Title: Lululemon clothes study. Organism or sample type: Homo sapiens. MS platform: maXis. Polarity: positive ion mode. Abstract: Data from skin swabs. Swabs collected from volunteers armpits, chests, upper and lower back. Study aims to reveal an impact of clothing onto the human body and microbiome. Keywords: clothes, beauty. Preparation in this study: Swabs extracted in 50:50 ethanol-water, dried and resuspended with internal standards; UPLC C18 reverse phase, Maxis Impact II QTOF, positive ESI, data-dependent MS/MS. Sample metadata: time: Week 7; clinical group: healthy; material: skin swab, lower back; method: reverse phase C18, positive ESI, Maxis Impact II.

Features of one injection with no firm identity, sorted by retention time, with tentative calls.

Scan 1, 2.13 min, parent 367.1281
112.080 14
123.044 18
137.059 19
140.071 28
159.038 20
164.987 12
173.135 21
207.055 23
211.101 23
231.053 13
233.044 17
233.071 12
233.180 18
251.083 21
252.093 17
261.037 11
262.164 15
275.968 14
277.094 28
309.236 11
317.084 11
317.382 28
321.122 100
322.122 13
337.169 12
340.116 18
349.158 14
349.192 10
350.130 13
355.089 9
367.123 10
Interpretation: Precursor loses HCN to 340.116, CH2O2 to 321.122. Candidate ion formulas, none certain: C18H18F3N2O3+ (score 0.12, explains 73%).

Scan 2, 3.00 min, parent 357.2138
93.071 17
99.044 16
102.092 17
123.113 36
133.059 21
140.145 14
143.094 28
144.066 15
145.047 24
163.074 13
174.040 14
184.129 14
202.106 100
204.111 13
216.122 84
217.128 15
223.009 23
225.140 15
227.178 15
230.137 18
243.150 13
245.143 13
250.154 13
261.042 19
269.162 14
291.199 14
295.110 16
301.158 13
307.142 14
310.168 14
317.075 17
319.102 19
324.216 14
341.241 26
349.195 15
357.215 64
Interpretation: By mass alone: 140.145 C9H18N+, 93.071 C7H9+.

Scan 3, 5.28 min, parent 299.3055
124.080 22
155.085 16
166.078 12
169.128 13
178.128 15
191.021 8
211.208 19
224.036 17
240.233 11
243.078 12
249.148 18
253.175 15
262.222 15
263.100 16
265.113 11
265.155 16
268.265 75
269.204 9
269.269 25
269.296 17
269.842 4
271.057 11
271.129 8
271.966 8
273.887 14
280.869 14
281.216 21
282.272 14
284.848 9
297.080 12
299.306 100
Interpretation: Composition C18H39N2O+; not identified further. A better scan would help confirm this.

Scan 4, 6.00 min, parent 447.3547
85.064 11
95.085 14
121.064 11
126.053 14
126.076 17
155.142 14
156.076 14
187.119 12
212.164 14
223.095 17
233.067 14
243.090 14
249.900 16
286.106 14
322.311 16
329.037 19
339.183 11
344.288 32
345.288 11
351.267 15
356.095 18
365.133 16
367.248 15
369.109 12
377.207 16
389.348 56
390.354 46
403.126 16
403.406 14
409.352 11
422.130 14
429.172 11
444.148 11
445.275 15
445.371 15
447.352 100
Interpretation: Tentative composition C25H48N2NaO3+. This ion alone may not settle the call.
